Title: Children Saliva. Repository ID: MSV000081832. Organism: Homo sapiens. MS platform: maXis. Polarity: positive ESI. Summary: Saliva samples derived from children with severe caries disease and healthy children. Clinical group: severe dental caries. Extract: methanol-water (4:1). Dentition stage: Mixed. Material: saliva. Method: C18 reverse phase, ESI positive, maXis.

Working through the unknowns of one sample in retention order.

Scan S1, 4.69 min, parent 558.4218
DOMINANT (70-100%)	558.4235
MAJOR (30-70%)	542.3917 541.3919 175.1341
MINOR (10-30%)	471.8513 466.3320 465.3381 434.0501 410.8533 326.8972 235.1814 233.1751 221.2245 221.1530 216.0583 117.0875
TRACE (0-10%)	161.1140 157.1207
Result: Composition C27H60NO10+; not identified further. A better scan would help confirm this.

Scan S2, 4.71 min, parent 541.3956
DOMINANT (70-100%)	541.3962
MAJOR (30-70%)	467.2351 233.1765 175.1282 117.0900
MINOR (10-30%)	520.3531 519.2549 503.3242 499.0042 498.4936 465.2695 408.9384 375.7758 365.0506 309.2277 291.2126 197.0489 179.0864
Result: Ion formula probably C27H57O10+. Some main peaks are unassigned, so the spectrum may be mixed.

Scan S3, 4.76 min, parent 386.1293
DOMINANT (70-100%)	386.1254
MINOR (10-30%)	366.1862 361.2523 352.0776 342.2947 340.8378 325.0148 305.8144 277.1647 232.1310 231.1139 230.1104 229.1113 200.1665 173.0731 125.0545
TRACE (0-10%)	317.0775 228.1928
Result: Ion formula probably C18H20N5O3S+. A better scan would help confirm this.

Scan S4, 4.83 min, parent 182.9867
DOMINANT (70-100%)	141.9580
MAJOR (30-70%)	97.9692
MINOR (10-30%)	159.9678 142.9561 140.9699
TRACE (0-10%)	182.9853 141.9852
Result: Likely iron adduct ion: FeC5H7N2O2+. (p = 0.70)

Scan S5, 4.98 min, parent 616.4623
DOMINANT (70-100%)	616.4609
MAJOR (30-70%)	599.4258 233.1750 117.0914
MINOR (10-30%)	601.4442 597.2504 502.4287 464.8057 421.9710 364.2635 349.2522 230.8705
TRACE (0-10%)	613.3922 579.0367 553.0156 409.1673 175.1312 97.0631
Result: Ion formula probably C30H66NO11+. Another ion of the same compound would help confirm this.

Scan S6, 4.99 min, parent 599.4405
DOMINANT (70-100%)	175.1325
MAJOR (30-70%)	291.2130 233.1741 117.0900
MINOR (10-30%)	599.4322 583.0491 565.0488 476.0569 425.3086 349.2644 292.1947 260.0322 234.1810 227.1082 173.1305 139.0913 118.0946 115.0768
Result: Ion formula probably C30H63O11+. A better scan would help confirm this.

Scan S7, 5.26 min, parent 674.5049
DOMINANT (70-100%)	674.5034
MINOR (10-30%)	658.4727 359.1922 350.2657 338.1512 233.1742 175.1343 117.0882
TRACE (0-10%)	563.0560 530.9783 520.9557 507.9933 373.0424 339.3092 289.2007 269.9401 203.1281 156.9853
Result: Ion formula probably C33H72NO12+. Another ion of the same compound would help confirm this.

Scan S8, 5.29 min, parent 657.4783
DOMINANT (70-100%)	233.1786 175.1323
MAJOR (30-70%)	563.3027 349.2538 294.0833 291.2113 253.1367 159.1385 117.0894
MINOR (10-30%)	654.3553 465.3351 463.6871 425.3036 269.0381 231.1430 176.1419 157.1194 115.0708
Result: Ion formula probably C33H69O12+. A better scan would help confirm this. Some main peaks are unassigned, so the spectrum may be mixed.

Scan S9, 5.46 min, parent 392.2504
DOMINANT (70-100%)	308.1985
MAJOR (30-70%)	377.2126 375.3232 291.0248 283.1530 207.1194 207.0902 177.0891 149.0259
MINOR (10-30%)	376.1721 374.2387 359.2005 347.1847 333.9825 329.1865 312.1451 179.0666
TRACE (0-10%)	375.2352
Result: Mass differences fit H2O to 374.2387.

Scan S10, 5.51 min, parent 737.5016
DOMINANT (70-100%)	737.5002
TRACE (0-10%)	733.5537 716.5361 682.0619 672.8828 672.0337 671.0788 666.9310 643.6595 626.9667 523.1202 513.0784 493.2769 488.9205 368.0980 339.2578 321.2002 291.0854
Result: Ion formula probably C36H74NaO13+. Another ion of the same compound would help confirm this.

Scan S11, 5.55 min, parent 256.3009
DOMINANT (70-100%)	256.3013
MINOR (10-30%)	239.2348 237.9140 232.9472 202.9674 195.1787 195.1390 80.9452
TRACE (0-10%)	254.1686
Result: Ion formula probably C17H38N+. A better scan would help confirm this.

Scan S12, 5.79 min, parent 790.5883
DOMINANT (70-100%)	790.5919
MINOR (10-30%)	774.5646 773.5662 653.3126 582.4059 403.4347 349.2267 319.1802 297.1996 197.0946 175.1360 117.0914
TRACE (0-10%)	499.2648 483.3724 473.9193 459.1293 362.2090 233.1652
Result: Ion formula probably C39H84NO14+. Another ion of the same compound would help confirm this.

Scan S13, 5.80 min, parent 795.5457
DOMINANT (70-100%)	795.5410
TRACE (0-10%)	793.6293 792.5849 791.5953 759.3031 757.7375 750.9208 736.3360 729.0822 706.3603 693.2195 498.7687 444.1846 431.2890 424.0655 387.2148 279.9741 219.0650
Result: Ion formula probably C39H80NaO14+. Another ion of the same compound would help confirm this.

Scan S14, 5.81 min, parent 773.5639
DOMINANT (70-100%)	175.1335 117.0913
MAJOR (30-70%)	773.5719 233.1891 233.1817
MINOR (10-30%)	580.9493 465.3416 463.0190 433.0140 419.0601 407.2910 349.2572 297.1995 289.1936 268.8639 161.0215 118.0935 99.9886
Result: Ion formula probably C39H81O14+. A better scan would help confirm this. Some main peaks are unassigned, so the spectrum may be mixed.

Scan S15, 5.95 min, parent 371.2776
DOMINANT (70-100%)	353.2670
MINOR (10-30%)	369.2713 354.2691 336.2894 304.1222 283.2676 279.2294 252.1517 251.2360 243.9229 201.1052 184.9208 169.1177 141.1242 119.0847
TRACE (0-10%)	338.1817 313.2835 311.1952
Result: Ion formula probably C21H39O5+. A better scan would help confirm this. Some main peaks are unassigned, so the spectrum may be mixed.

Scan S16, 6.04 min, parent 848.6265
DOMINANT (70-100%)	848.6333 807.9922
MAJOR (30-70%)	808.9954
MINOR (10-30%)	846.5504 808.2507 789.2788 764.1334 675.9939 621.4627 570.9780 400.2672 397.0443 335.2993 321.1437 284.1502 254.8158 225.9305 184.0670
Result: Ion formula probably C42H90NO15+. Another ion of the same compound would help confirm this. Some main peaks are unassigned, so the spectrum may be mixed.

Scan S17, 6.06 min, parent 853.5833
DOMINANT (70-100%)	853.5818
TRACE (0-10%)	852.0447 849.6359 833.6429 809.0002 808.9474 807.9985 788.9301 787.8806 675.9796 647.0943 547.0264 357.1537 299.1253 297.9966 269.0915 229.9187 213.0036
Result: Ion formula probably C42H86NaO15+. Another ion of the same compound would help confirm this.

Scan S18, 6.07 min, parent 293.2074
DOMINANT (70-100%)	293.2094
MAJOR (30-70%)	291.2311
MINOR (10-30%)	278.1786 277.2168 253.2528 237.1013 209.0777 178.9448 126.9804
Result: Ion formula probably C16H30NaO3+. Another ion of the same compound would help confirm this.

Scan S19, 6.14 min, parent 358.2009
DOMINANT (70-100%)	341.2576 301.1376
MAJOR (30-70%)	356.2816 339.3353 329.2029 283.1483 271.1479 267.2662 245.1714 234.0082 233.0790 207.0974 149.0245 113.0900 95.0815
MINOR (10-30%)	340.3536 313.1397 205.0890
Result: Ion formula probably C21H28NO4+. A better scan would help confirm this. Some main peaks are unassigned, so the spectrum may be mixed.

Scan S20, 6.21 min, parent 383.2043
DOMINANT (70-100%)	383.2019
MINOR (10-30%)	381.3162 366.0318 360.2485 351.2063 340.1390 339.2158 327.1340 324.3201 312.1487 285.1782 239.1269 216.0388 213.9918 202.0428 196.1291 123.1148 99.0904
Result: Composition C18H32NaO7+; not identified further. Another ion of the same compound would help confirm this. Some main peaks are unassigned, so the spectrum may be mixed.

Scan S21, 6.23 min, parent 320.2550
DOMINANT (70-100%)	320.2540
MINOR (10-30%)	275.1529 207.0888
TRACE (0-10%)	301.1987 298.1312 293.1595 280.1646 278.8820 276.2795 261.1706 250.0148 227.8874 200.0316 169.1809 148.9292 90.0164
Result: Composition C18H35NNaO2+; not identified further. Another ion of the same compound would help confirm this.

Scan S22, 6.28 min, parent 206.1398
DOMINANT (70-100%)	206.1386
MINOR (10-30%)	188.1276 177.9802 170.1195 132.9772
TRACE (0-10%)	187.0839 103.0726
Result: Likely formula C9H19NO4 ([M+H]+, ion C9H20NO4+).

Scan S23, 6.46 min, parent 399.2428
DOMINANT (70-100%)	319.2860 [C18H39O4+ loss of SO3]
MAJOR (30-70%)	151.0958 [C6H15O4+]
MINOR (10-30%)	320.2839 184.0700 89.0609
TRACE (0-10%)	381.3043 381.2614 377.1938 329.1367 271.1562 258.1212 257.2605 225.9625 181.1220 [C11H17O2+] 134.0813 121.0683 [C5H13OS+] 107.0701 [C4H11O3+] 99.1143
Result: Likely formula C18H38O7S ([M+H]+, ion C18H39O7S+). Another ion of the same compound would help confirm this. (p = 0.74)

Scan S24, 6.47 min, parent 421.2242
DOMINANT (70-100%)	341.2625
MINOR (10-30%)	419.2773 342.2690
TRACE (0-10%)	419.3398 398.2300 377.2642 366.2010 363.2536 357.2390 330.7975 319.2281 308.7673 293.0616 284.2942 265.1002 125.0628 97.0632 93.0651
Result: Composition C18H38NaO7S+; not identified further. Another ion of the same compound would help confirm this. Some main peaks are unassigned, so the spectrum may be mixed.

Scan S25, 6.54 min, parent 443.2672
DOMINANT (70-100%)	363.3127 [C20H43O5+ loss of SO3]
MINOR (10-30%)	365.3207 364.3119 195.1226 [C8H19O5+]
TRACE (0-10%)	361.1253 207.1021 206.9334 196.1261 177.1054 155.1041 133.0841 117.0903 113.1313 105.0740 [C5H13S+] 101.0586 99.1163 89.0589 [C4H9O2+] 87.0479
Result: Likely CCCCCCCCCCCCOCCOCCOCCOCCOS(=O)(=O)O or a close isomer (C20H42O8S, [M+H]+). (p = 0.72).
Chance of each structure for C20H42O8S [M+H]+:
CCCCCCCCCCCCOCCOCCOCCOCCOS(=O)(=O)O (0.72)
not listed (0.28)
